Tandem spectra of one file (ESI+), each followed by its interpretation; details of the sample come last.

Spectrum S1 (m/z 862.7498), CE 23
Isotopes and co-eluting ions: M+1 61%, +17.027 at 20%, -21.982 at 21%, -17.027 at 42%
**Tall [50-100%]** 732.6188,589.4809 [C37H65O5+]
**Medium [10-50%]** 563.4676 [C35H63O5+],575.5043 [C37H67O4+],565.4815 [C35H65O5+],102.1277,731.6160 [C46H83O6+],277.2181,591.5005,605.5518 [C39H73O4+]
**Short [0-10%]** 143.0459,491.3730 [C30H51O5+],493.3925,689.7668
-> Ion formula probably C53H100NO7+. The call may need more than this one scan. (p = 0.79). Observed at 10.3 min.

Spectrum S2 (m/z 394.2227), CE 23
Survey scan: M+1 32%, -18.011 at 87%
**Tall [50-100%]** 209.1171 [C12H17O3+]
**Medium [10-50%]** 222.9751,83.9037
-> Ion formula probably C21H32NO6+. This ion alone may not settle the call. (p = 0.68). Observed at 10.3 min.

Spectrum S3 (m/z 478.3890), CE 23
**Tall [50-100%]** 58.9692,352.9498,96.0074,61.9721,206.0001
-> Ion formula probably C29H52NO4+. Some main peaks are unassigned, so the spectrum may be mixed. The spectrum may be mixed. Observed at 10.4 min.

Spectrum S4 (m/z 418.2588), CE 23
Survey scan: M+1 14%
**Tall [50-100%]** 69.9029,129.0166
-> Ion formula probably C24H36NO5+. This ion alone may not settle the call. Observed at 10.3 min.

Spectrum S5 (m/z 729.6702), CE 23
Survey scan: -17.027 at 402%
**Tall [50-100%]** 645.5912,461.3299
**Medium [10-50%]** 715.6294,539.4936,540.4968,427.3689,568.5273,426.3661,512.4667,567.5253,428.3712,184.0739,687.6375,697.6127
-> Ion formula probably C43H89N2O6+. This ion alone may not settle the call. Observed at 10.4 min.

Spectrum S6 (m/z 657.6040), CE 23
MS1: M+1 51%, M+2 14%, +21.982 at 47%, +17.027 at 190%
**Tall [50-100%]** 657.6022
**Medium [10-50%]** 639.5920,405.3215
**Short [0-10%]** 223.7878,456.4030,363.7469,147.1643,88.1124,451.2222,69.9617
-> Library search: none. Formula candidates: C41H77N4O2+ (score 0.28, explains 50%). Precursor loses H2O to 639.5920. Observed at 10.4 min.

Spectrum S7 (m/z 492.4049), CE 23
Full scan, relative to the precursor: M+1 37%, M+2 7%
**Tall [50-100%]** 102.1280 [C6H16N+],137.0832 [C8H11NO+•],442.3430 [C29H46O3+•]
**Medium [10-50%]** 463.2241
-> Ion formula probably C30H54NO4+. This scan alone may not settle the call. (p = 0.69). Observed at 10.4 min.

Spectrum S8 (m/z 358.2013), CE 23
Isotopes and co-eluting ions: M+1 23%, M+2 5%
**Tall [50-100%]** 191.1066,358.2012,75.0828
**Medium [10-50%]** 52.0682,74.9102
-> The ion is C21H28NO4+. Observed at 10.4 min.

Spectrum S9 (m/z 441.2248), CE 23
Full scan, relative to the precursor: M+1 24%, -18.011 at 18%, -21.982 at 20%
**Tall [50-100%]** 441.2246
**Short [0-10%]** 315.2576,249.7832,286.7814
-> Ion formula probably C24H34NaO6+. This ion alone may not settle the call. Observed at 10.3 min.

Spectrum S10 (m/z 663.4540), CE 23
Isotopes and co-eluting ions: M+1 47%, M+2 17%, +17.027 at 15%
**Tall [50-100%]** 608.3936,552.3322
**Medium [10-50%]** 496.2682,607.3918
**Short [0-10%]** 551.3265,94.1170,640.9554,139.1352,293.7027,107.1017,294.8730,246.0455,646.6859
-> Likely formula C42H63O4P ([M+H]+, ion C42H64O4P+). Observed at 10.3 min.

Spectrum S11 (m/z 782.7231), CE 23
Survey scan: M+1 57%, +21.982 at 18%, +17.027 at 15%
**Tall [50-100%]** 102.1276,88.1120
**Medium [10-50%]** 764.7476,723.4896,85.1013 [C6H13+],477.0456,202.0376,735.3089,279.7330
**Short [0-10%]** 228.2081
-> Ion formula probably C48H96NO6+. (p = 0.87). Observed at 10.3 min.

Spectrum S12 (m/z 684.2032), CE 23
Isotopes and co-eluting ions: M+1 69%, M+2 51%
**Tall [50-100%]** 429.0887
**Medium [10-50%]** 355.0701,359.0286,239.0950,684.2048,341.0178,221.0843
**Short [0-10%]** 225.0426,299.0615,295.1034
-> Likely siloxane background ion. (p = 0.95). Observed at 10.4 min.

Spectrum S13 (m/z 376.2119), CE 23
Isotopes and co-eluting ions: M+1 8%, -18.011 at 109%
**Tall [50-100%]** 209.1165 [C12H17O3+],376.2107 [C21H30NO5+ (precursor)],191.1065 [C12H15O2+]
**Medium [10-50%]** 117.9776 [C2NO5+]
-> Ion formula probably C21H30NO5+. (p = 0.81). Observed at 10.3 min.
Chance of each structure for C21H26O5 [M+NH4]+: 30% Bisphenol A (2,3-dihydroxypropyl) glycidyl ether, CC(C)(c1ccc(OCC(O)CO)cc1)c1ccc(OCC2CO2)cc1 | 70% not listed

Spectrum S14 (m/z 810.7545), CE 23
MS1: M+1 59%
**Tall [50-100%]** 102.1276
**Short [0-10%]** 85.1011 [C6H13+]
-> Ion formula probably C50H100NO6+. (p = 0.84). Observed at 10.4 min.

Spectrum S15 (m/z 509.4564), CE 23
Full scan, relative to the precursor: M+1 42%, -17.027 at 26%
**Tall [50-100%]** 509.4563 [C32H61O4+ (precursor)]
**Short [0-10%]** 81.0698 [C6H9+],127.1117 [C8H15O+],57.0699 [C4H9+],71.0855 [C5H11+],95.0852 [C7H11+],99.0802 [C6H11O+],245.8123,123.1166 [C9H15+],267.2668,68.9919,345.3667,152.1219,77.0288
-> Ion formula probably C32H61O4+. Possibly formed in the source. (p = 0.87). Observed at 10.4 min.

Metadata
Organism: Homo sapiens
MS platform: Thermo Orbitrap Exploris 240
Study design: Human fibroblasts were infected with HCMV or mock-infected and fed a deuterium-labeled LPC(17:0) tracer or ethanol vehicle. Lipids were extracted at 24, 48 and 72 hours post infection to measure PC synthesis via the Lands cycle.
Time: 72 hours post infection
Strain: HFF-hTERT fibroblasts
Treatment: HCMV infection (TB40/E-GFP)
Material: cultured fibroblast cells
Sample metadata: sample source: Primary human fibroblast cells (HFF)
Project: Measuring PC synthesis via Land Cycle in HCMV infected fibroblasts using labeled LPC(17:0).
